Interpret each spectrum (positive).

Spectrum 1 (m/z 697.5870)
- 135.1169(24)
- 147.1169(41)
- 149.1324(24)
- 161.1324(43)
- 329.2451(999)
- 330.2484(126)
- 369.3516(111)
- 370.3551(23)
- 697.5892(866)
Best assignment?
Ion C47H78NaO2+, likely [M+Na]+ of C47H78O2; structure open. Retention 28.5 min.
Annotated peaks: 147.1169 C11H15+; 161.1324 C12H17+; 329.2451 C20H34NaO2+; 369.3516 C27H45+; 697.5892 C47H78NaO2+ (precursor)

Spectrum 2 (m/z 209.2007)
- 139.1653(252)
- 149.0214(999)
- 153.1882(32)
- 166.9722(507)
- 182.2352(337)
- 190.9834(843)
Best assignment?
Ion formula C13H25N2+; adduct and structure open. A better scan would help confirm this. Some main peaks are unassigned, so the spectrum may be mixed. Retention 28.9 min.

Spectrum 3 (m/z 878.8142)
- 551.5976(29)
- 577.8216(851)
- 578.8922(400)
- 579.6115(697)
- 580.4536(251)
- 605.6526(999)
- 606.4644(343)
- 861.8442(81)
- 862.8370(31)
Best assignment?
Best ion formula, uncertain: C55H108NO6+. Retention 28.5 min.

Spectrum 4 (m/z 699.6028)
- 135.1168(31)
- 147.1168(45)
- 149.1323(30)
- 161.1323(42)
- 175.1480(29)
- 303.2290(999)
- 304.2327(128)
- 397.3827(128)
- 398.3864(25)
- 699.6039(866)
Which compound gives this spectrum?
Likely SE 29:1/18:2, CCCCCC=CCC=CCCCCCCCC(=O)OC1CCC2(C)C(=CCC3C2CCC2(C)C(C(C)CCC(CC)C(C)C)CCC32)C1 or a close isomer (C47H80O2, [M+Na]+). Retention 28.8 min.
Annotated peaks: 147.1168 C11H15+; 161.1323 C12H17+; 303.2290 C18H32NaO2+; 397.3827 C29H49+; 699.6039 C47H80NaO2+ (precursor)
Possible structures for C47H80O2 [M+Na]+ (probability): 79% SE 29:1/18:2, CCCCCC=CCC=CCCCCCCCC(=O)OC1CCC2(C)C(=CCC3C2CCC2(C)C(C(C)CCC(CC)C(C)C)CCC32)C1; 21% something else

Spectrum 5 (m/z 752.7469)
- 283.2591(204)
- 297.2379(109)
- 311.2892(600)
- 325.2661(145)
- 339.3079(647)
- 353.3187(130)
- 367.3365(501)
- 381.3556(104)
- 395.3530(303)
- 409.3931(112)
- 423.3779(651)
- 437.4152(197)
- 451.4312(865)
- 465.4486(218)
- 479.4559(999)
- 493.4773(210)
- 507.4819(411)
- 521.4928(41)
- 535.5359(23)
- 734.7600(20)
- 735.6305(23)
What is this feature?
Best ion formula, uncertain: C48H98NO4+. A better scan would help confirm this. Some main peaks are unassigned, so the spectrum may be mixed. Retention 28.9 min.

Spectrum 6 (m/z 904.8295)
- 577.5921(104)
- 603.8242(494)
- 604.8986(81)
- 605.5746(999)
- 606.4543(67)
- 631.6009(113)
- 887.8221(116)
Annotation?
Best ion formula, uncertain: C57H110NO6+. Retention 28.5 min.
Annotated peaks: 577.5921 C39H77O2+; 631.6009 C42H79O3+

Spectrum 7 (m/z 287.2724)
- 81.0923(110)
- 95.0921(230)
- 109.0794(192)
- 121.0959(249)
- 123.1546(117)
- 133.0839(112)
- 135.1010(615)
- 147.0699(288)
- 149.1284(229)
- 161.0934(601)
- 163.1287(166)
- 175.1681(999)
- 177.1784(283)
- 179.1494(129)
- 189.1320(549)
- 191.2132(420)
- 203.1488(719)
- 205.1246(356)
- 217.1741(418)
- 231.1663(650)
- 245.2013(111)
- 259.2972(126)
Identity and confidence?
Ion formula C21H35+; adduct and structure open. A better scan would help confirm this. Some main peaks are unassigned, so the spectrum may be mixed. Retention 28.4 min.

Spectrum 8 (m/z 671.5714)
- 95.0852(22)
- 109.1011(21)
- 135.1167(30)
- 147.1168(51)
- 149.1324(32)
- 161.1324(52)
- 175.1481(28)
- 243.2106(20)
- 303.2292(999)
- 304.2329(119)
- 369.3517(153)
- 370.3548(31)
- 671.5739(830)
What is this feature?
A weak lead: CE 18:2, C45H76O2, [M+Na]+. Retention 28.4 min.
Annotated peaks: 147.1168 C11H15+; 161.1324 C12H17+; 303.2292 C18H32NaO2+; 369.3517 C27H45+; 671.5739 C45H76NaO2+ (precursor)

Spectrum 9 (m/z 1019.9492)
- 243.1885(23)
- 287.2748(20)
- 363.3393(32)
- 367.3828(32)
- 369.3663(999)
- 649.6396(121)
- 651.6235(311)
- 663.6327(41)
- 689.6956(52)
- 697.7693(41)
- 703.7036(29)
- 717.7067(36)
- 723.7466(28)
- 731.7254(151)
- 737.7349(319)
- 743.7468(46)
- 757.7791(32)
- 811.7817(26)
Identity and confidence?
Best ion formula, uncertain: C72H123O2+. A better scan would help confirm this. Some main peaks are unassigned, so the spectrum may be mixed. Retention 29.0 min.

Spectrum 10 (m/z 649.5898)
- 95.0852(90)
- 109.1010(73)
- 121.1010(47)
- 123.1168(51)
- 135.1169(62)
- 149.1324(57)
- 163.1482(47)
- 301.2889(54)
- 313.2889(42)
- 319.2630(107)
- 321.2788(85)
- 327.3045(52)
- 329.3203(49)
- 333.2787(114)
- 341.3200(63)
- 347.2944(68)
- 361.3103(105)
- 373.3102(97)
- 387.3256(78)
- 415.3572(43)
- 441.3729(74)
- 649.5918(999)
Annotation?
Best ion formula, uncertain: C45H77O2+. Retention 28.4 min.
Annotated peaks: 95.0852 C7H11+; 109.1010 C8H13+; 121.1010 C9H13+; 123.1168 C9H15+; 135.1169 C10H15+; 149.1324 C11H17+; 163.1482 C12H19+; 301.2889 C22H37+; 313.2889 C23H37+; 319.2630 C21H35O2+; 321.2788 C21H37O2+; 327.3045 C24H39+; 329.3203 C24H41+; 333.2787 C22H37O2+; 341.3200 C25H41+; 347.2944 C23H39O2+; 361.3103 C24H41O2+; 373.3102 C25H41O2+; 387.3256 C26H43O2+; 415.3572 C28H47O2+; 441.3729 C30H49O2+; 649.5918 C45H77O2+ (precursor)

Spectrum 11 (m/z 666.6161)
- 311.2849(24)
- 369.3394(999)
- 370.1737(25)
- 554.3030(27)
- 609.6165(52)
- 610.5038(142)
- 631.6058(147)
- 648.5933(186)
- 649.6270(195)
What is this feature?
Ion formula C45H80NO2+; adduct and structure open. A better scan would help confirm this. Retention 28.7 min.
Annotated peaks: 369.3394 C26H43N+•; 631.6058 C45H77N+•

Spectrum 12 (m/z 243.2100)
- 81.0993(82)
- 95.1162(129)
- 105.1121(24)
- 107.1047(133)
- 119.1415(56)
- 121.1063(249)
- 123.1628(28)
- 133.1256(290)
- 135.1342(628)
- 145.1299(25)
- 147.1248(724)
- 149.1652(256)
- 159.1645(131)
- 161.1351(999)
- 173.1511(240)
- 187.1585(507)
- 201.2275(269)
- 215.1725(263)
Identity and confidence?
Ion formula C18H27+; adduct and structure open. A better scan would help confirm this. Some main peaks are unassigned, so the spectrum may be mixed. Retention 28.3 min.

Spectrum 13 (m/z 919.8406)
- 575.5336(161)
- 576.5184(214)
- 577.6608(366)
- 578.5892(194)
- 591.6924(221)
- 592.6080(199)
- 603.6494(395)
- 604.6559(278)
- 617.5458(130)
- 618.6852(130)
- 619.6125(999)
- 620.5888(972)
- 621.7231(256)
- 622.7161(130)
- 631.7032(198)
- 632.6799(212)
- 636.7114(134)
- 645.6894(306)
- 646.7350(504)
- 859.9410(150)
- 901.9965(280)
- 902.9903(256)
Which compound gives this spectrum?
Best ion formula, uncertain: C57H111N2O6+. This ion alone may not settle the call. Retention 28.6 min.

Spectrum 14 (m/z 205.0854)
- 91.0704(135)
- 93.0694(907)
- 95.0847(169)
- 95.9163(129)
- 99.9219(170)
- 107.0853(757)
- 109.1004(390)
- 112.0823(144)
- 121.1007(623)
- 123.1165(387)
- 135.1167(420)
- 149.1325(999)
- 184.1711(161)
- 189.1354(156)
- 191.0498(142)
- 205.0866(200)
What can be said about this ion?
Ion formula C12H13O3+; adduct and structure open. Retention 28.5 min.

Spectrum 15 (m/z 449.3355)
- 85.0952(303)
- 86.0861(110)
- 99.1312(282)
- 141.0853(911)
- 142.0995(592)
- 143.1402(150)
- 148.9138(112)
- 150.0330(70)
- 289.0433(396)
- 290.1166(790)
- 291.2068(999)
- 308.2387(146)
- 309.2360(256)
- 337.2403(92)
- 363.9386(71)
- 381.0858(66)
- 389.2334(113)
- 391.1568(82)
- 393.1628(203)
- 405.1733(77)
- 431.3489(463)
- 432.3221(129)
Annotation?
Best ion formula, uncertain: C26H45N2O4+. A better scan would help confirm this. Some main peaks are unassigned, so the spectrum may be mixed. Retention 28.9 min.

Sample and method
Organism: Homo sapiens
Method: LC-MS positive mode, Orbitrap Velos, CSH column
Material: plasma
Extract: modified Folch chloroform/methanol
Title: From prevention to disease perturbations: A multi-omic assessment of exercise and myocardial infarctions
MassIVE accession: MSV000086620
